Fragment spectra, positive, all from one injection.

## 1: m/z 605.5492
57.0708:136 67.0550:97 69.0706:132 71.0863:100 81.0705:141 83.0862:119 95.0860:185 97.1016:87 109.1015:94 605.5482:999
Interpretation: Ranked ion formulas (unconfirmed): C39H73O4+ 0.87. If C39H73O4+: peaks explained: 109.1015 C8H13+, 97.1016 C7H13+, 95.0860 C7H11+, 83.0862 C6H11+, 81.0705 C6H9+, 71.0863 C5H11+, 69.0706 C5H9+, 67.0550 C5H7+, 57.0708 C4H9+. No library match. Retention 1106 s.

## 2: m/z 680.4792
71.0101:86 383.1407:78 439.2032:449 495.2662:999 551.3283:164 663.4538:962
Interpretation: Likely Tris(2,4-di-tert-butylphenyl)phosphate, CC(C)(C)c1ccc(OP(=O)(Oc2ccc(C(C)(C)C)cc2C(C)(C)C)Oc2ccc(C(C)(C)C)cc2C(C)(C)C)c(C(C)(C)C)c1 (C42H63O4P, [M+NH4]+). Class: Organic phosphoric acids and derivatives. Retention 1108 s.
Candidates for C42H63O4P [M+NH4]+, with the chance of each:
Tris(2,4-di-tert-butylphenyl)phosphate, CC(C)(C)c1ccc(OP(=O)(Oc2ccc(C(C)(C)C)cc2C(C)(C)C)Oc2ccc(C(C)(C)C)cc2C(C)(C)C)c(C(C)(C)C)c1 (74%)
something else (26%)
Fragment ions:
663.4538 C42H64O4P+ loss of NH3
495.2662 C30H40O4P+
439.2032 C26H32O4P+
383.1407 C22H24O4P+

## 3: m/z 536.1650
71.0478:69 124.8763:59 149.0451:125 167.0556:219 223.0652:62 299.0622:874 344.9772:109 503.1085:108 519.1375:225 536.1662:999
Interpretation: Reads as siloxane background ion. Retention 1108 s.

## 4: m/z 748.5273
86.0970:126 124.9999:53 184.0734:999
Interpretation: Tentative composition C43H75NO7P+. Class: Glycerophospholipids. Retention 1108 s.
Fragment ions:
124.9999 C2H6O4P+
86.0970 C5H12N+

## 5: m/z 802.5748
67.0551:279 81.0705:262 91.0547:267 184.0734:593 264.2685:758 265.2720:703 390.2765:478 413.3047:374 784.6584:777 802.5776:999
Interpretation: Tentative composition C47H81NO7P+. A better scan would help confirm this. Retention 1109 s.
Fragment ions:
802.5776 C47H81NO7P+ (precursor)
413.3047 C20H46O6P+
390.2765 C24H38O4+•
264.2685 C18H34N+
91.0547 C7H7+
81.0705 C6H9+
67.0551 C5H7+

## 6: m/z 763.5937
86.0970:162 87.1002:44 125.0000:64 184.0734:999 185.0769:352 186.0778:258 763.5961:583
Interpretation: Tentative composition C41H84N2O8P+. Retention 1109 s.
Fragment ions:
763.5961 C41H84N2O8P+ (precursor)
125.0000 C2H6O4P+
86.0970 C5H12N+

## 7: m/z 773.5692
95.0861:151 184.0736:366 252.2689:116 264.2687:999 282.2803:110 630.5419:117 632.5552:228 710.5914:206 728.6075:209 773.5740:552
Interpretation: Losses from the precursor: C2H8NO4P to 632.5552. Low-mass fragments fit 95.0861 C7H11+. Formula: undetermined. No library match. Retention 1110 s.

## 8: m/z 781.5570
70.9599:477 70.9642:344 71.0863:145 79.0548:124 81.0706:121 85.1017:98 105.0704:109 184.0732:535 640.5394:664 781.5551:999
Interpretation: Losses from the precursor: C2H8NO4P to 640.5394. Low-mass fragments fit 105.0704 C8H9+, 85.1017 C6H13+, 81.0706 C6H9+, 79.0548 C6H7+, 71.0863 C5H11+. Formula: undetermined. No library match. Retention 1110 s.

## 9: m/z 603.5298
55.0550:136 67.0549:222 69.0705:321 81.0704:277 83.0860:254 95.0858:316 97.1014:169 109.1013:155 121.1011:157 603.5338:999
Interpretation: Low-mass fragments fit 121.1011 C9H13+, 109.1013 C8H13+, 97.1014 C7H13+, 95.0858 C7H11+, 83.0860 C6H11+, 81.0704 C6H9+, 69.0705 C5H9+, 67.0549 C5H7+, 55.0550 C4H7+. Formula: undetermined. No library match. Retention 1110 s.

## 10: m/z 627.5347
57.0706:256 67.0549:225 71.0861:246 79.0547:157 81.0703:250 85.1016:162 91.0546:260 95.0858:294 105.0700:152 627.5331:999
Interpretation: Ranked ion formulas (unconfirmed): C41H71O4+ 0.88. If right, neutral C41H70O4, [M+H]+. If C41H71O4+: assigned ions: 105.0700 C8H9+, 95.0858 C7H11+, 91.0546 C7H7+, 85.1016 C6H13+, 81.0703 C6H9+, 79.0547 C6H7+, 71.0861 C5H11+, 67.0549 C5H7+, 57.0706 C4H9+. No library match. Retention 1110 s.

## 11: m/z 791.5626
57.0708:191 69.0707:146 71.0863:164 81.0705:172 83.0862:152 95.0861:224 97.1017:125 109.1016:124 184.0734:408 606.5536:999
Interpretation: Low-mass fragments fit 109.1016 C8H13+, 97.1017 C7H13+, 95.0861 C7H11+, 83.0862 C6H11+, 81.0705 C6H9+, 71.0863 C5H11+, 69.0707 C5H9+, 57.0708 C4H9+. Formula: undetermined. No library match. Retention 1111 s.

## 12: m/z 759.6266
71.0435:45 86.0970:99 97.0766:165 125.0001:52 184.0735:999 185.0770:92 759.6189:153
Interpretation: Tentative composition C43H86N2O6P+. What was isolated is the M+2 isotope of that ion. Retention 1111 s.

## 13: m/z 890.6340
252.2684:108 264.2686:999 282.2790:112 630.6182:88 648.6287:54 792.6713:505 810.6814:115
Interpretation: Probably SHexCer 42:2;O2, C48H91NO11S, as [M+H]+. Retention 1111 s.
Fragment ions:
630.6182 C42H80NO2+
264.2686 C18H34N+

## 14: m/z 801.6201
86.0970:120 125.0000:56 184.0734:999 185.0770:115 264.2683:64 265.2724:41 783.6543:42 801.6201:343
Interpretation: Tentative composition C45H87NO8P+. Retention 1115 s.

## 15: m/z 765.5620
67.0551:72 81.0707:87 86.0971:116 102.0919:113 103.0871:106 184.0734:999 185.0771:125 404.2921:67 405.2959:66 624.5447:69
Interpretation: The ion is C44H79NO7P+. Class: Glycerophospholipids. What was isolated is the M+1 isotope of that ion. Retention 1115 s.

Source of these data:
Sample origin: Mus musculus
Mass spectrometer: Q Exactive
Preparation in this study: Mouse whole brain chloroform lipid extract diluted 3x; reverse phase LC, Q Exactive, positive electrospray, MS/MS with inclusion list at several collision energies.
This injection: material: whole brain; genotype: wild type; method: reverse phase LC, Q Exactive, positive mode; extract: chloroform lipid extract, 3x diluted
Data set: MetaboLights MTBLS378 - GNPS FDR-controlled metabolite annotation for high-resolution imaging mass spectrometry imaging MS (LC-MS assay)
